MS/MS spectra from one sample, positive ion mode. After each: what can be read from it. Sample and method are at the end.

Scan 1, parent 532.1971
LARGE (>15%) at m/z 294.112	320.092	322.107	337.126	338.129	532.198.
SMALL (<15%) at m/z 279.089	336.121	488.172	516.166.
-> Best ion formula, uncertain: C30H30NO8+. (p = 0.65). Energy setting: 27.5.
Peak formulas, by exact mass: 279.089 C17H13NO3+•; 294.112 C18H16NO3+; 320.092 C19H14NO4+; 322.107 C19H16NO4+; 336.121 C17H20O7+•; 488.172 C28H26NO7+ (C2H4O lost); 516.166 C29H26NO8+ (CH4 lost); 532.198 precursor
Structure candidates for C30H29NO8 [M+H]+, most likely first: COc1cc(Cc2nccc3cc(OC)c(OC)cc23)c(C2OC(=O)c3c2ccc(OC)c3OC)cc1OC 18%; other 82%

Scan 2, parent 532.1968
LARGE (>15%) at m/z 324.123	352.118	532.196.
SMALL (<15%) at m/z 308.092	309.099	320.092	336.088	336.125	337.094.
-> Ranked ion formulas (unconfirmed): C30H30NO8+, score 0.75. The first would be C30H29NO8 as [M+H]+. If C30H30NO8+: main product ions: 352.118 C20H18NO5+, 324.123 C19H18NO4+, 320.092 C19H14NO4+. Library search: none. Energy setting: 27.5.

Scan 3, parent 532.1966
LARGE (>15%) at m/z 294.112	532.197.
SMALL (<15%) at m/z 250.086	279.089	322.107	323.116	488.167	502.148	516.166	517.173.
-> Best ion formula, uncertain: C30H30NO8+. (p = 0.65). Energy setting: 27.5.
Peak formulas, by exact mass: 250.086 C16H12NO2+; 279.089 C17H13NO3+•; 294.112 C18H16NO3+; 322.107 C19H16NO4+; 502.148 C28H24NO8+ (C2H6 lost); 516.166 C29H26NO8+ (CH4 lost); 532.197 precursor
Structure candidates for C30H29NO8 [M+H]+, most likely first: COc1cc(Cc2nccc3cc(OC)c(OC)cc23)c(C2OC(=O)c3c2ccc(OC)c3OC)cc1OC 18%; other 82%

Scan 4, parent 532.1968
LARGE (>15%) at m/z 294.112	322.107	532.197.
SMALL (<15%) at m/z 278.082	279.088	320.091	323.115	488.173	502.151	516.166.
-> Best ion formula, uncertain: C30H30NO8+. (p = 0.65). Energy setting: 27.5.
Peak formulas, by exact mass: 294.112 C18H16NO3+; 320.091 C19H14NO4+; 322.107 C19H16NO4+; 502.151 C28H24NO8+ (C2H6 lost); 516.166 C29H26NO8+ (CH4 lost); 532.197 precursor
Structure candidates for C30H29NO8 [M+H]+, most likely first: COc1cc(Cc2nccc3cc(OC)c(OC)cc23)c(C2OC(=O)c3c2ccc(OC)c3OC)cc1OC 18%; other 82%

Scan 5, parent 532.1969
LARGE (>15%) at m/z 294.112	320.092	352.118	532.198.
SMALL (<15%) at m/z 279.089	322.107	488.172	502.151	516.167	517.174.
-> Best ion formula, uncertain: C30H30NO8+. (p = 0.65). Energy setting: 27.5.
Peak formulas, by exact mass: 279.089 C17H13NO3+•; 294.112 C18H16NO3+; 320.092 C19H14NO4+; 322.107 C19H16NO4+; 352.118 C20H18NO5+; 488.172 C28H26NO7+ (C2H4O lost); 502.151 C28H24NO8+ (C2H6 lost); 516.167 C29H26NO8+ (CH4 lost); 532.198 precursor
Structure candidates for C30H29NO8 [M+H]+, most likely first: COc1cc(Cc2nccc3cc(OC)c(OC)cc23)c(C2OC(=O)c3c2ccc(OC)c3OC)cc1OC 18%; other 82%

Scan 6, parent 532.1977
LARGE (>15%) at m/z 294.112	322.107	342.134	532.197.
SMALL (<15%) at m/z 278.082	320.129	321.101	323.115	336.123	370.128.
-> Best ion formula, uncertain: C30H30NO8+. (p = 0.65). Energy setting: 27.5.
Peak formulas, by exact mass: 294.112 C18H16NO3+; 320.129 C20H18NO3+; 322.107 C19H16NO4+; 336.123 C20H18NO4+; 342.134 C19H20NO5+; 370.128 C20H20NO6+; 532.197 precursor
Structure candidates for C30H29NO8 [M+H]+, most likely first: COc1cc(Cc2nccc3cc(OC)c(OC)cc23)c(C2OC(=O)c3c2ccc(OC)c3OC)cc1OC 18%; other 82%

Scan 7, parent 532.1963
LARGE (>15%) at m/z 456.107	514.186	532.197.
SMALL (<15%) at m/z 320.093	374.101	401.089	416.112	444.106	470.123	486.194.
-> Neutral losses: H2O to 514.186. Ranked ion formulas (unconfirmed): C22H34N3O10S+, score 0.58. The first would be C22H33N3O10S as [M+H]+. If C22H34N3O10S+: peaks explained: 514.186 C22H32N3O9S+, 470.123 C19H24N3O9S+, 444.106 C17H22N3O9S+, 416.112 C16H22N3O8S+, 401.089 C17H21O9S+, 374.101 C14H20N3O7S+. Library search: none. Energy setting: 27.5.

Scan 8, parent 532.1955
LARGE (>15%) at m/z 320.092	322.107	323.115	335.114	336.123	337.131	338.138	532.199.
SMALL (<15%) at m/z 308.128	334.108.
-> Best ion formula, uncertain: C30H30NO8+. (p = 0.53). Energy setting: 27.5.
Peak formulas, by exact mass: 308.128 C19H18NO3+; 320.092 C19H14NO4+; 322.107 C19H16NO4+; 323.115 C19H17NO4+•; 334.108 C20H16NO4+; 335.114 C20H17NO4+•; 336.123 C20H18NO4+; 337.131 C20H19NO4+•; 338.138 C20H20NO4+; 532.199 precursor

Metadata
Source given for the study: Coptis chinensis
Instrument: Q Exactive
Data set: Reference metabolome of Coptis chinensis, several tissues, redundant spectra removed
